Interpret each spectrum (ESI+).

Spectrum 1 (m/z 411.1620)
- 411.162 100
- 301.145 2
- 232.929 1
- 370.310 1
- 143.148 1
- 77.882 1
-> Ion formula C18H28NaO9+; adduct and structure open. Another ion of the same compound would help confirm this. RT = 4.4 min

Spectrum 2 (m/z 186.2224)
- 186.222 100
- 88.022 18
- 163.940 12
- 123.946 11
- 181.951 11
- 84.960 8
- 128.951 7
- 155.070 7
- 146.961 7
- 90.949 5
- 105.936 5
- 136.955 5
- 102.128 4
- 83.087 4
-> Tentative composition C12H28N+. Possibly formed in the source. RT = 4.5 min

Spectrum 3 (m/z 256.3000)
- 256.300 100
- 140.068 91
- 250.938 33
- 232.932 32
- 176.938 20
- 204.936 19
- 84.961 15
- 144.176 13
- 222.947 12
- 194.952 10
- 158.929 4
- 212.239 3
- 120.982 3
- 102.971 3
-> Tentative composition C17H38N+. This spectrum alone may not be enough to confirm it. Much of the strong signal is not assigned to this ion. RT = 4.5 min

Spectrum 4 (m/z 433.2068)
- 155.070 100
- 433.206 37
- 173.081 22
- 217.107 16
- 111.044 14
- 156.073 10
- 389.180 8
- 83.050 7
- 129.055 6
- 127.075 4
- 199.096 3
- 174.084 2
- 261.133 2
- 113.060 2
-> Tentatively 1,4,7,14,17,20-hexaoxacyclohexacosane-8,13,21,26-tetrone, O=C1CCCCC(=O)OCCOCCOC(=O)CCCCC(=O)OCCOCCO1 (C20H32O10, [M+H]+). Likely class: Carboxylic acids and derivatives. RT = 4.5 min.
Structure candidates for C20H32O10 [M+H]+, most likely first: 1,4,7,14,17,20-hexaoxacyclohexacosane-8,13,21,26-tetrone, O=C1CCCCC(=O)OCCOCCOC(=O)CCCCC(=O)OCCOCCO1: 0.67; not listed: 0.33
Assigned peaks: 83.050 = C5H7O+; 111.044 = C6H7O2+; 127.075 = C7H11O2+; 129.055 = C6H9O3+; 155.070 = C8H11O3+; 173.081 = C8H13O4+; 217.107 = C10H17O5+; 389.180 = C18H29O9+ loss of C2H4O; 433.206 = precursor

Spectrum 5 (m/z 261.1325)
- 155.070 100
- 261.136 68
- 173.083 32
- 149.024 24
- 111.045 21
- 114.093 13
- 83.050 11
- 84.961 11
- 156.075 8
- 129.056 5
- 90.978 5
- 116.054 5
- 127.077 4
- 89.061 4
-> Probably not a sample metabolite as such: magnesium adduct ion, MgC12H19N3O2+. RT = 4.5 min

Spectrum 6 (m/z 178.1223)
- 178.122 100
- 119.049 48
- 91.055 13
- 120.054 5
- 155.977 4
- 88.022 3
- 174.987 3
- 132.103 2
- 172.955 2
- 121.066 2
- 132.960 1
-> Ion formula C11H16NO+; adduct and structure open. A better scan would help confirm this. RT = 4.5 min.
Assigned peaks: 91.055 = C7H7+ loss of C4H9NO; 119.049 = C8H7O+ loss of C3H9N; 178.122 = precursor

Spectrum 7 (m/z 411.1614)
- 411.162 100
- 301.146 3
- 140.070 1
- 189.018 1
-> Ion formula C18H28NaO9+; adduct and structure open. Another ion of the same compound would help confirm this. RT = 4.5 min

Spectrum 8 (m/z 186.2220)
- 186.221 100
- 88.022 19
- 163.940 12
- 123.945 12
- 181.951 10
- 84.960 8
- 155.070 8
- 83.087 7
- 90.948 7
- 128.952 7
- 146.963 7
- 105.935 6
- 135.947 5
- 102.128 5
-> Tentative composition C12H28N+. Possibly formed in the source. RT = 4.5 min

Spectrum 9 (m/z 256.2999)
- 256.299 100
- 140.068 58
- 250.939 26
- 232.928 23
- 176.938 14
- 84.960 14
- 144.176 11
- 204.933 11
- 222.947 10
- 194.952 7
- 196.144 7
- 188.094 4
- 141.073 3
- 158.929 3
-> Tentative composition C17H38N+. This spectrum alone may not be enough to confirm it. Much of the strong signal is not assigned to this ion. RT = 4.6 min

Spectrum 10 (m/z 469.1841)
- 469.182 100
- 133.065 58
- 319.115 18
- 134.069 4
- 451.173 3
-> Tentative composition C24H30NaO8+. A better scan would help confirm this. RT = 4.6 min.
Structure candidates for C24H30O8 [M+Na]+, most likely first: CC=Cc1cc(OC)c(OC(C)C(OC(C)=O)c2cc(OC)c(O)c(OC)c2)c(OC)c1: 0.10; not listed: 0.90
Assigned peaks: 133.065 = C9H9O+; 319.115 = C15H20NaO6+; 451.173 = C24H28NaO7+ loss of H2O; 469.182 = precursor

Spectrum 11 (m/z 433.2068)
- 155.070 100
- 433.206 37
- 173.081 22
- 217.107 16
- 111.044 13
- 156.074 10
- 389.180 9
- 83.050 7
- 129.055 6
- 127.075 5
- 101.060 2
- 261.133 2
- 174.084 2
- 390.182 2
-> Tentatively 1,4,7,14,17,20-hexaoxacyclohexacosane-8,13,21,26-tetrone, O=C1CCCCC(=O)OCCOCCOC(=O)CCCCC(=O)OCCOCCO1 (C20H32O10, [M+H]+). Likely class: Carboxylic acids and derivatives. RT = 4.6 min.
Structure candidates for C20H32O10 [M+H]+, most likely first: 1,4,7,14,17,20-hexaoxacyclohexacosane-8,13,21,26-tetrone, O=C1CCCCC(=O)OCCOCCOC(=O)CCCCC(=O)OCCOCCO1: 0.67; not listed: 0.33
Assigned peaks: 83.050 = C5H7O+; 111.044 = C6H7O2+; 127.075 = C7H11O2+; 129.055 = C6H9O3+; 155.070 = C8H11O3+; 173.081 = C8H13O4+; 217.107 = C10H17O5+; 389.180 = C18H29O9+ loss of C2H4O; 433.206 = precursor

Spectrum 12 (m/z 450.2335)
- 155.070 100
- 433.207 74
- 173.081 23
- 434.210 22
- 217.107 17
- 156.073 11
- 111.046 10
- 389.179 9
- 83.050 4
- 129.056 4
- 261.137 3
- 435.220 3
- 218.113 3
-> [M+NH4]+ of C20H32O10, probably 1,4,7,14,17,20-hexaoxacyclohexacosane-8,13,21,26-tetrone, O=C1CCCCC(=O)OCCOCCOC(=O)CCCCC(=O)OCCOCCO1. Likely class: Carboxylic acids and derivatives. RT = 4.6 min.
Structure candidates for C20H32O10 [M+NH4]+, most likely first: 1,4,7,14,17,20-hexaoxacyclohexacosane-8,13,21,26-tetrone, O=C1CCCCC(=O)OCCOCCOC(=O)CCCCC(=O)OCCOCCO1: 0.74; not listed: 0.26
Assigned peaks: 83.050 = C5H7O+; 111.046 = C6H7O2+; 155.070 = C8H11O3+; 173.081 = C8H13O4+; 217.107 = C10H17O5+; 389.179 = C18H29O9+ loss of C2H7NO; 433.207 = C20H33O10+ loss of NH3

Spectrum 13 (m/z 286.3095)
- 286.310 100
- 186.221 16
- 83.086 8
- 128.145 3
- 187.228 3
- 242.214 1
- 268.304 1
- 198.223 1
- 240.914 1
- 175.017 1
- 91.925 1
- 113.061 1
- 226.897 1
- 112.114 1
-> Tentative composition C18H40NO+. A better scan would help confirm this. RT = 4.6 min.
Assigned peaks: 83.086 = C6H11+; 128.145 = C8H18N+; 186.221 = C12H28N+; 198.223 = C13H28N+ loss of C5H12O; 268.304 = C18H38N+ loss of H2O; 286.310 = precursor

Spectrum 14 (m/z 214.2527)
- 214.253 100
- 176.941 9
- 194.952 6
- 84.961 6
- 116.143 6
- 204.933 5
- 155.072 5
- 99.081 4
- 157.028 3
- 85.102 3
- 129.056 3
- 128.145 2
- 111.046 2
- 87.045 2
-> Low-mass fragments fit 128.145 C8H18N+, 116.143 C7H18N+, 85.102 C6H13+. RT = 4.6 min

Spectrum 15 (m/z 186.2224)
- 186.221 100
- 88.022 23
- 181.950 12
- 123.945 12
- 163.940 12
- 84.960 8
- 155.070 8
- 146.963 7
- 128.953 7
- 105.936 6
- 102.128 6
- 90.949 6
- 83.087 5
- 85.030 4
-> Tentative composition C12H28N+. Possibly formed in the source. RT = 4.7 min

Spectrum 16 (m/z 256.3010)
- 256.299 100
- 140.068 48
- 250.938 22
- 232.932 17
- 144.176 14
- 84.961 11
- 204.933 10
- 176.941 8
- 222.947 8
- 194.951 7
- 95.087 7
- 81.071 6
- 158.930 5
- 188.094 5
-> Low-mass fragments fit 144.176 C9H22N+. RT = 4.7 min

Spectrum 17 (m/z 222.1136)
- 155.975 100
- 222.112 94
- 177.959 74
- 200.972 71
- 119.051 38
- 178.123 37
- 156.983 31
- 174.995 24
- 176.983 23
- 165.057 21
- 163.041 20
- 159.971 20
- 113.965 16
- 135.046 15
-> Ion formula C12H16NO3+; adduct and structure open. Much of the strong signal is not assigned to this ion. RT = 4.7 min

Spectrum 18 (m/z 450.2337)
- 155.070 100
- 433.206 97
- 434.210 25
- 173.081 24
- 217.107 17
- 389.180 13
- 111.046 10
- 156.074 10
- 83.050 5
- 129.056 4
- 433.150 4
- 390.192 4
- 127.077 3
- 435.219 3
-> [M+NH4]+ of C20H32O10, probably 1,4,7,14,17,20-hexaoxacyclohexacosane-8,13,21,26-tetrone, O=C1CCCCC(=O)OCCOCCOC(=O)CCCCC(=O)OCCOCCO1. Likely class: Carboxylic acids and derivatives. RT = 4.7 min.
Structure candidates for C20H32O10 [M+NH4]+, most likely first: 1,4,7,14,17,20-hexaoxacyclohexacosane-8,13,21,26-tetrone, O=C1CCCCC(=O)OCCOCCOC(=O)CCCCC(=O)OCCOCCO1: 0.74; not listed: 0.26
Assigned peaks: 83.050 = C5H7O+; 111.046 = C6H7O2+; 129.056 = C6H9O3+; 155.070 = C8H11O3+; 173.081 = C8H13O4+; 217.107 = C10H17O5+; 389.180 = C18H29O9+ loss of C2H7NO; 433.206 = C20H33O10+ loss of NH3

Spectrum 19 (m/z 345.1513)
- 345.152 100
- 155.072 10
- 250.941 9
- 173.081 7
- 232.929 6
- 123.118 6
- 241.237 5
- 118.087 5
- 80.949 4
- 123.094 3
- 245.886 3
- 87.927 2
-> The ion at 173.081 would be the monomer if this is a proton-bound dimer. Low-mass fragments fit 123.118 C9H15+, 123.094 C7H11N2+, 118.087 C5H12NO2+. RT = 4.7 min

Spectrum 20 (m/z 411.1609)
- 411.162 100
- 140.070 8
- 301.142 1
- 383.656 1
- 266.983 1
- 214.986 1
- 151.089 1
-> Ion formula C18H28NaO9+; adduct and structure open. Another ion of the same compound would help confirm this. RT = 4.7 min

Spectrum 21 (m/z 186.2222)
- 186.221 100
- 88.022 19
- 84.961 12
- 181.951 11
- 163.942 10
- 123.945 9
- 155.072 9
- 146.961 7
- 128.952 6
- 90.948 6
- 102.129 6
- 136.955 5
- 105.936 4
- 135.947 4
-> Tentative composition C12H28N+. Possibly formed in the source. RT = 4.7 min

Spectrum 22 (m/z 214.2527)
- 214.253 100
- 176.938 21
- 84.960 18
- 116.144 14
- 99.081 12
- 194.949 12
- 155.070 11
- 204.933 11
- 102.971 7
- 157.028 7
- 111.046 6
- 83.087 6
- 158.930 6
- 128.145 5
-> Low-mass fragments fit 128.145 C8H18N+, 116.144 C7H18N+. RT = 4.7 min

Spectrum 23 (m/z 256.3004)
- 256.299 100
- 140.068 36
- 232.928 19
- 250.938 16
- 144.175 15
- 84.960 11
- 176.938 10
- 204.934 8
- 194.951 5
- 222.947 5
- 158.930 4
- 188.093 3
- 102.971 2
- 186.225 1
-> Tentative composition C17H38N+. A better scan would help confirm this. RT = 4.7 min

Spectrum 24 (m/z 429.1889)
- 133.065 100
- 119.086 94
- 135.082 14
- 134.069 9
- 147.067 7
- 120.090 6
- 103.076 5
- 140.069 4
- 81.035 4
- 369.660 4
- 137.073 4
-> Tentative composition C24H29O7+. RT = 4.7 min.
Assigned peaks: 81.035 = C5H5O+; 103.076 = C5H11O2+; 119.086 = C9H11+; 133.065 = C9H9O+; 135.082 = C9H11O+; 147.067 = C6H11O4+

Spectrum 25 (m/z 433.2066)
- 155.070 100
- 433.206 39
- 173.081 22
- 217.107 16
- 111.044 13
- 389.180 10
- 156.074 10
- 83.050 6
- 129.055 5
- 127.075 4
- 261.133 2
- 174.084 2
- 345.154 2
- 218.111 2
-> Tentatively 1,4,7,14,17,20-hexaoxacyclohexacosane-8,13,21,26-tetrone, O=C1CCCCC(=O)OCCOCCOC(=O)CCCCC(=O)OCCOCCO1 (C20H32O10, [M+H]+). Likely class: Carboxylic acids and derivatives. RT = 4.8 min.
Structure candidates for C20H32O10 [M+H]+, most likely first: 1,4,7,14,17,20-hexaoxacyclohexacosane-8,13,21,26-tetrone, O=C1CCCCC(=O)OCCOCCOC(=O)CCCCC(=O)OCCOCCO1: 0.67; not listed: 0.33
Assigned peaks: 83.050 = C5H7O+; 111.044 = C6H7O2+; 127.075 = C7H11O2+; 129.055 = C6H9O3+; 155.070 = C8H11O3+; 173.081 = C8H13O4+; 217.107 = C10H17O5+; 389.180 = C18H29O9+ loss of C2H4O; 433.206 = precursor

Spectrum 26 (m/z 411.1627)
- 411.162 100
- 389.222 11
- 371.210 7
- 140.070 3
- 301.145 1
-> Ion formula C18H28NaO9+; adduct and structure open. Another ion of the same compound would help confirm this. RT = 4.8 min

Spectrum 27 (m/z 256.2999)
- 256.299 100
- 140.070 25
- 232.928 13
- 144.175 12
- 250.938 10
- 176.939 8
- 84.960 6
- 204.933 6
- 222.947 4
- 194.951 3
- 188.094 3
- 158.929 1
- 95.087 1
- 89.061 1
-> Tentative composition C17H38N+. A better scan would help confirm this. RT = 4.8 min

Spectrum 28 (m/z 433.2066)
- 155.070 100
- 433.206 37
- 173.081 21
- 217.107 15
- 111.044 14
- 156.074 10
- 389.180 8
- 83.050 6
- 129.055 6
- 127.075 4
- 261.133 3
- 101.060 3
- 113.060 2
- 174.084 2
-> Tentatively 1,4,7,14,17,20-hexaoxacyclohexacosane-8,13,21,26-tetrone, O=C1CCCCC(=O)OCCOCCOC(=O)CCCCC(=O)OCCOCCO1 (C20H32O10, [M+H]+). Likely class: Carboxylic acids and derivatives. RT = 4.8 min.
Structure candidates for C20H32O10 [M+H]+, most likely first: 1,4,7,14,17,20-hexaoxacyclohexacosane-8,13,21,26-tetrone, O=C1CCCCC(=O)OCCOCCOC(=O)CCCCC(=O)OCCOCCO1: 0.67; not listed: 0.33
Assigned peaks: 83.050 = C5H7O+; 111.044 = C6H7O2+; 127.075 = C7H11O2+; 129.055 = C6H9O3+; 155.070 = C8H11O3+; 173.081 = C8H13O4+; 217.107 = C10H17O5+; 389.180 = C18H29O9+ loss of C2H4O; 433.206 = precursor

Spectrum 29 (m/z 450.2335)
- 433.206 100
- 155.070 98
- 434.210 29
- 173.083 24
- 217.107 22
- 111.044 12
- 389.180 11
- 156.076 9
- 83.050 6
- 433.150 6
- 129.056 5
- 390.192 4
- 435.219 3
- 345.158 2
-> [M+NH4]+ of C20H32O10, probably 1,4,7,14,17,20-hexaoxacyclohexacosane-8,13,21,26-tetrone, O=C1CCCCC(=O)OCCOCCOC(=O)CCCCC(=O)OCCOCCO1. Likely class: Carboxylic acids and derivatives. RT = 4.9 min.
Structure candidates for C20H32O10 [M+NH4]+, most likely first: 1,4,7,14,17,20-hexaoxacyclohexacosane-8,13,21,26-tetrone, O=C1CCCCC(=O)OCCOCCOC(=O)CCCCC(=O)OCCOCCO1: 0.74; not listed: 0.26
Assigned peaks: 83.050 = C5H7O+; 111.044 = C6H7O2+; 129.056 = C6H9O3+; 155.070 = C8H11O3+; 173.083 = C8H13O4+; 217.107 = C10H17O5+; 389.180 = C18H29O9+ loss of C2H7NO; 433.206 = C20H33O10+ loss of NH3

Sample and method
Source: Homo sapiens
Acquired on: Q Exactive
Study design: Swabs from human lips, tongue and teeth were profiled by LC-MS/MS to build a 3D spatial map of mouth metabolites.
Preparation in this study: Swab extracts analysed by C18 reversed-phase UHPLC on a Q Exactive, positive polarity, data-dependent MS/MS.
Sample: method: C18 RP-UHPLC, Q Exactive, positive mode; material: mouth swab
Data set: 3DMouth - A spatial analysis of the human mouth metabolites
Tags: Human, Swab, Mouth, Teeth
Accession: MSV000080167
